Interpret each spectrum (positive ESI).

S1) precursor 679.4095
132.0708 ... 9; 133.0852 ... 26 = C6H13O3+; 170.0941 ... 9; 175.0966 ... 10 = C8H15O4+; 177.1109 ... 44 = C8H17O4+; 219.1244 ... 6; 221.1374 ... 23 = C10H21O5+; 245.1077 ... 7;
265.1632 ... 19 = C12H25O6+; 309.1879 ... 14; 310.1902 ... 7; 327.1969 ... 5 = C21H27O3+; 353.2174 ... 18 = C16H33O8+; 371.2239 ... 9; 397.2420 ... 10 = C18H37O9+; 442.2735 ... 8;
459.2779 ... 6 = C20H43O11+; 538.2417 ... 5; 635.3754 ... 8; 677.2895 ... 6; 677.3495 ... 5; 679.4100 ... 100 = C30H63O16+ precursor
-> [M+H]+ of C30H62O16; best candidate, uncertain: HO-PEG15-OH, OCCOCCOCCOCCOCCOCCOCCOCCOCCOCCOCCOCCOCCOCCOCCO. Likely class: Organooxygen compounds. Estimated probability 0.54. RT 226 s.
Ranked candidates for C30H62O16 [M+H]+: 54% HO-PEG15-OH, OCCOCCOCCOCCOCCOCCOCCOCCOCCOCCOCCOCCOCCOCCOCCO; 46% something else

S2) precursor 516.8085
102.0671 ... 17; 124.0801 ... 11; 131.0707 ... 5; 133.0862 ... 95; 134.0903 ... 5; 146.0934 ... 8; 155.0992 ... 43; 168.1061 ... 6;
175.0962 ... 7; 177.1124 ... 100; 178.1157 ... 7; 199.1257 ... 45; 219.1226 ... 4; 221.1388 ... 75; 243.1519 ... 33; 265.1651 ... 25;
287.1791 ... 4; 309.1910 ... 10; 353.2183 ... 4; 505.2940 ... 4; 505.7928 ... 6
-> Fragments with one fitting formula: 133.0862 C6H13O3+, 131.0707 C6H11O3+. Commonly read as 133.0862 (polyethylene glycol unit), though other structures fit. RT 244 s.

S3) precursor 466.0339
122.0596 ... 5 = C7H8NO+; 133.0855 ... 5 = C6H13O3+; 136.0752 ... 37 = C8H10NO+; 145.0494 ... 7 = C6H9O4+; 150.0438 ... 4; 151.0503 ... 21; 177.1119 ... 8; 204.0622 ... 7;
205.0709 ... 69 = C8H13O6+; 206.0740 ... 8; 221.1372 ... 6; 236.0360 ... 45; 285.1609 ... 9; 344.1722 ... 11; 352.0918 ... 9 = C16H13F3N3O3+; 353.0984 ... 9 = C16H14F3N3O3+•;
368.0636 ... 6; 385.0705 ... 19 = C16H14F3N3O3S+•; 386.0785 ... 71 = C16H15F3N3O3S+ (SO3 lost); 387.0785 ... 15 = C16H14F3N2O6+ (HNS2 lost); 388.0760 ... 8 = C15H13F3N3O6+ (CH2S2 lost); 466.0347 ... 100 = C16H15F3N3O6S2+ precursor
-> C16H15F3N3O6S2+; most likely C16H14F3N3O6S2 as [M+H]+. No structure assigned. Estimated probability 0.74. RT 247 s.

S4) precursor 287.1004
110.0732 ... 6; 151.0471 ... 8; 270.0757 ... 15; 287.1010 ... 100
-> Ion formula C13H16N2NaO4+; adduct and structure open. Another ion of the same compound would help confirm this. RT 167 s.

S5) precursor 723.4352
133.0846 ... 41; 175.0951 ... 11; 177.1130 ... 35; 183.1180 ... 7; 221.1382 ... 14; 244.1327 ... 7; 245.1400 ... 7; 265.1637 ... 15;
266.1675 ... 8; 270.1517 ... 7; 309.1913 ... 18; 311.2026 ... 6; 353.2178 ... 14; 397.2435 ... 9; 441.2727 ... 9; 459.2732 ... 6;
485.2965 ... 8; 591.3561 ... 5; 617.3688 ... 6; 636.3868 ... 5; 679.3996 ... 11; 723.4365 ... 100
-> Best ion formula, uncertain: C32H67O17+. This scan alone may not settle the call. RT 229 s.

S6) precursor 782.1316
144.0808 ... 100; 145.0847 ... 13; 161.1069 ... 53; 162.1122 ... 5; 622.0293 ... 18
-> Fragments with one fitting formula: 161.1069 C10H13N2+, 144.0808 C10H10N+. RT 111 s.

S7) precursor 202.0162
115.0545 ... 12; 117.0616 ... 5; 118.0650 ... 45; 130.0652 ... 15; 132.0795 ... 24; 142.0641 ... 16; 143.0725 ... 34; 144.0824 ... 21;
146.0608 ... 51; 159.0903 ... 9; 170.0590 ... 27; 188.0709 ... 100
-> Not annotated. RT 85 s.

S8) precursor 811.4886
117.0903 ... 6 = C6H13O2+; 131.0685 ... 5; 133.0853 ... 40 = C6H13O3+ (*CCOCCOCCO); 175.0966 ... 6 = C8H15O4+; 177.1121 ... 42 = C8H17O4+ (*CCOCCOCCOCCO); 221.1380 ... 15 = C10H21O5+ (*CCOCCOCCOCCOCCO); 265.1658 ... 10 = C12H25O6+ (*CCOCCOCCOCCOCCOCCO); 309.1906 ... 8 = C14H29O7+ (*CCOCCOCCOCCOCCOCCOCCO);
310.1966 ... 7; 353.2173 ... 12 = C16H33O8+ (*CCOCCOCCOCCOCCOCCOCCOCCO); 370.0820 ... 29; 371.0855 ... 5; 372.0727 ... 5; 397.2467 ... 14; 441.2670 ... 12 = C20H41O10+ (*CCOCCOCCOCCOCCOCCOCCOCCOCCOCCO); 450.0375 ... 6;
485.2923 ... 7 = C22H45O11+ (*CCOCCOCCOCCOCCOCCOCCOCCOCCOCCOCCO); 503.3032 ... 5 = C22H47O12+ (*OCCOCCOCCOCCOCCOCCOCCOCCOCCOCCOCCO); 529.3266 ... 5; 573.3533 ... 8; 574.3597 ... 5; 811.4871 ... 100 = C36H75O19+ precursor
-> Likely OCCOCCOCCOCCOCCOCCOCCOCCOCCOCCOCCOCCOCCOCCOCCOCCOCCOCCO (C36H74O19, [M+H]+). Estimated probability 0.73. RT 235 s.
Ranked candidates for C36H74O19 [M+H]+: 73% OCCOCCOCCOCCOCCOCCOCCOCCOCCOCCOCCOCCOCCOCCOCCOCCOCCOCCO; 27% something else

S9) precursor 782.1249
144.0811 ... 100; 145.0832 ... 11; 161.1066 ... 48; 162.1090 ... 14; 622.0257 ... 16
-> Fragments with one fitting formula: 161.1066 C10H13N2+, 144.0811 C10H10N+. RT 89 s.

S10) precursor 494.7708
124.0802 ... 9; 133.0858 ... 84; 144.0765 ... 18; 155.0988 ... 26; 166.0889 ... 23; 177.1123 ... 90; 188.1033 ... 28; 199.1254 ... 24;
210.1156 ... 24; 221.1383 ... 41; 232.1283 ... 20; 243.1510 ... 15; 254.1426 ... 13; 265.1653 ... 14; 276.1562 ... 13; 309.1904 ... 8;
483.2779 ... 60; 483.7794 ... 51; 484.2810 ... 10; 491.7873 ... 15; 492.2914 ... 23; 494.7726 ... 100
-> Fragments with one fitting formula: 144.0765 C5H10N3O2+. RT 242 s.

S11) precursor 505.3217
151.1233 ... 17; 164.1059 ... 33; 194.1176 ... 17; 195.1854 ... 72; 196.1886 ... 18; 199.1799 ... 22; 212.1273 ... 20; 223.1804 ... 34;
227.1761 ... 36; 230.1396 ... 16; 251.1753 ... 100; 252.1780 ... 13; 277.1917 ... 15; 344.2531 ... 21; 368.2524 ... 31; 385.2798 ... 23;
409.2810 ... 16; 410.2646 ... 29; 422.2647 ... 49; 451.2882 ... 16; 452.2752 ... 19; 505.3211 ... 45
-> Losses from the precursor: 3 H2O to 451.2882. Fragments with one fitting formula: 151.1233 C9H15N2+. Ranked ion formulas (unconfirmed): C23H45N4O8+ (score 0.15, explains 96%). RT 225 s.

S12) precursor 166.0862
93.0666 ... 5; 103.0540 ... 41 = C8H7+ (CH5NO2 lost); 118.0674 ... 4; 120.0808 ... 100 = C8H10N+ (CH2O2 lost); 121.0836 ... 14; 131.0478 ... 6; 149.0584 ... 4
-> Best ion formula, uncertain: C9H12NO2+. This spectrum alone may not be enough to confirm it. Estimated probability 0.71. RT 32 s.
Ranked candidates for C9H11NO2 [M+H]+: 19% Phenylalanine, NC(Cc1ccccc1)C(=O)O; 81% something else

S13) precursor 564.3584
120.0808 ... 6; 131.0700 ... 4 = C6H11O3+; 133.0849 ... 23 = C6H13O3+ (*CCOCCOCCO); 134.0879 ... 6; 136.0734 ... 5; 175.0977 ... 6; 177.0574 ... 6; 177.1111 ... 21 = C8H17O4+ (*CCOCCOCCOCCO);
201.1212 ... 5; 221.1379 ... 10 = C10H21O5+ (*CCOCCOCCOCCOCCO); 229.1568 ... 6; 265.1623 ... 4; 309.1889 ... 6 = C14H29O7+ (*CCOCCOCCOCCOCCOCCOCCO); 313.0702 ... 4; 327.1943 ... 5; 353.2169 ... 7;
433.1046 ... 6; 503.3056 ... 11 = C22H47O12+ (*OCCOCCOCCOCCOCCOCCOCCOCCOCCOCCOCCO); 547.3313 ... 82 = C24H51O13+ (NH3 lost); 548.3344 ... 25; 549.3386 ... 7; 564.3576 ... 100 = C24H54NO13+ precursor
-> Likely dodecaethylene glycol, OCCOCCOCCOCCOCCOCCOCCOCCOCCOCCOCCOCCO (C24H50O13, [M+NH4]+). Likely class: Organooxygen compounds. Estimated probability 0.77. RT 217 s.
Ranked candidates for C24H50O13 [M+NH4]+: 77% dodecaethylene glycol, OCCOCCOCCOCCOCCOCCOCCOCCOCCOCCOCCOCCO; 23% something else

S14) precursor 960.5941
115.0770 ... 3; 131.0705 ... 6 = C6H11O3+; 133.0856 ... 42 = C6H13O3+; 134.0865 ... 3; 135.0999 ... 2; 175.0990 ... 4 = C11H13NO+•; 176.0943 ... 3; 177.1130 ... 13 = C8H17O4+;
178.1150 ... 3; 180.1009 ... 3 = C10H14NO2+; 303.1651 ... 2; 943.5583 ... 10; 944.5633 ... 6 = C41H86NO22+ (CH4 lost); 960.5945 ... 100 = C42H90NO22+ precursor
-> C42H90NO22+; most likely C42H86O22 as [M+NH4]+. No structure assigned. Estimated probability 0.86. RT 242 s.
Ranked candidates for C42H86O22 [M+NH4]+: 46% OCCOCCOCCOCCOCCOCCOCCOCCOCCOCCOCCOCCOCCOCCOCCOCCOCCOCCOCCOCCOCCO; 54% something else

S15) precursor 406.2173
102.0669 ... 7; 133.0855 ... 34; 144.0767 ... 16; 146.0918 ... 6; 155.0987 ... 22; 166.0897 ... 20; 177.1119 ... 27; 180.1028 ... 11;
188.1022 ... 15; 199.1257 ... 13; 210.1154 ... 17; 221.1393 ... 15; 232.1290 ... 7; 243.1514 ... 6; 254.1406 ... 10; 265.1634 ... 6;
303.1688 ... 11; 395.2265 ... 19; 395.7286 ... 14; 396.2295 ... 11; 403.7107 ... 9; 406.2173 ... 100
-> Fragments with one fitting formula: 146.0918 C5H12N3O2+. RT 233 s.

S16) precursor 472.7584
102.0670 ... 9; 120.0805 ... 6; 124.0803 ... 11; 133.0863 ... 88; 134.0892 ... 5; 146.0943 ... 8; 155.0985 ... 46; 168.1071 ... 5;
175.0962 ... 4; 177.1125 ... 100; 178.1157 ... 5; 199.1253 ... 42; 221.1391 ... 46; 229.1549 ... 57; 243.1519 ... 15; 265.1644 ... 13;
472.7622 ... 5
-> Fragments with one fitting formula: 133.0863 C6H13O3+, 120.0805 C8H10N+. Commonly read as 133.0863 (polyethylene glycol unit), though other structures fit. RT 240 s.

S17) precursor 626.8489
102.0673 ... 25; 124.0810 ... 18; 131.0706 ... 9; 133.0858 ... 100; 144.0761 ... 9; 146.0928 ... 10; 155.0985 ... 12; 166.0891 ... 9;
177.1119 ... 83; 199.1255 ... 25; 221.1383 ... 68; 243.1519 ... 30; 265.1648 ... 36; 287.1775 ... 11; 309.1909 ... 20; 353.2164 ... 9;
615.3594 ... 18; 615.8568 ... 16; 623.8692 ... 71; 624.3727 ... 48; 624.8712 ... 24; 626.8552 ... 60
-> Fragments with one fitting formula: 144.0761 C5H10N3O2+, 131.0706 C6H11O3+. RT 251 s.

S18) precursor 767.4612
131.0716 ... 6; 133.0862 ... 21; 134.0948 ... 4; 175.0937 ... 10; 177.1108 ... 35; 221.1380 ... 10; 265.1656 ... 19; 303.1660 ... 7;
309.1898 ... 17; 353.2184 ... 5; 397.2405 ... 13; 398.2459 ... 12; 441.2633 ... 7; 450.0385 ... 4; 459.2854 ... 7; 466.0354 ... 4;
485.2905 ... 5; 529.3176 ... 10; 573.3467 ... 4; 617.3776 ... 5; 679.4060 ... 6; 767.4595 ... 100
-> Best ion formula, uncertain: C34H71O18+. This scan alone may not settle the call. RT 232 s.

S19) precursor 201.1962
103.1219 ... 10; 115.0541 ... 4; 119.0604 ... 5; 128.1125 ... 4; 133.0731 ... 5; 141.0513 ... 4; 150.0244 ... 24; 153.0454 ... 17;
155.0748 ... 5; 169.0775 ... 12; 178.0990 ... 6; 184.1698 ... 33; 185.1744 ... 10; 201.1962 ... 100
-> Best ion formula, uncertain: C11H25N2O+. RT 185 s.

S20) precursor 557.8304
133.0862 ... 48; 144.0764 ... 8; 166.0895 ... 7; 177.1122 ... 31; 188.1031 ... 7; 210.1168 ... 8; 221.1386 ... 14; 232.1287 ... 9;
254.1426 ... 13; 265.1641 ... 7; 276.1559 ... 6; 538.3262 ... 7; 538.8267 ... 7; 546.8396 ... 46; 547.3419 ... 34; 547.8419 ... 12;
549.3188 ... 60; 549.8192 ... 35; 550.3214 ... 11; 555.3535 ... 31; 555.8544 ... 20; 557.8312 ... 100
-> Fragments with one fitting formula: 144.0764 C5H10N3O2+, 133.0862 C6H13O3+. Commonly read as 133.0862 (polyethylene glycol unit), though other structures fit. RT 246 s.

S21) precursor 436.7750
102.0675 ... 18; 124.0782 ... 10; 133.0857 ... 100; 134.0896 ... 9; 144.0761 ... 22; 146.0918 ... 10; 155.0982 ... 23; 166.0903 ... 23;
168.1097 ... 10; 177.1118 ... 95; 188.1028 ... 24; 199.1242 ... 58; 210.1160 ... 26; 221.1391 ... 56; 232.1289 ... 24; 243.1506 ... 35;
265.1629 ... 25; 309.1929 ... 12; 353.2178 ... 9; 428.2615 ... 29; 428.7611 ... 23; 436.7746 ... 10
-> Fragments with one fitting formula: 146.0918 C5H12N3O2+, 144.0761 C5H10N3O2+. RT 238 s.

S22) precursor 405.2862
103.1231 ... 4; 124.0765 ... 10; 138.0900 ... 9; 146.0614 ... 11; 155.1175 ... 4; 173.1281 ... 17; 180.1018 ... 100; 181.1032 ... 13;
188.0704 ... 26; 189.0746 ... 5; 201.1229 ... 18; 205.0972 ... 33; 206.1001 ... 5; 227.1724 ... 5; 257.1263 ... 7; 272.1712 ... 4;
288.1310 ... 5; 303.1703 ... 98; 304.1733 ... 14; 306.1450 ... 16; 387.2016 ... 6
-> Fragments with one fitting formula: 124.0765 C7H10NO+. Ranked ion formulas (unconfirmed): C22H37N4O3+ (score 0.30, explains 61%). RT 210 s.

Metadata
Source: Homo sapiens
Mass spectrometer: maXis
Study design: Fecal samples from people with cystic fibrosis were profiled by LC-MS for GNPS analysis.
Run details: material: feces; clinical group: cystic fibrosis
Study: CF Fecal study
Tags: cystic fibrosis, fecal
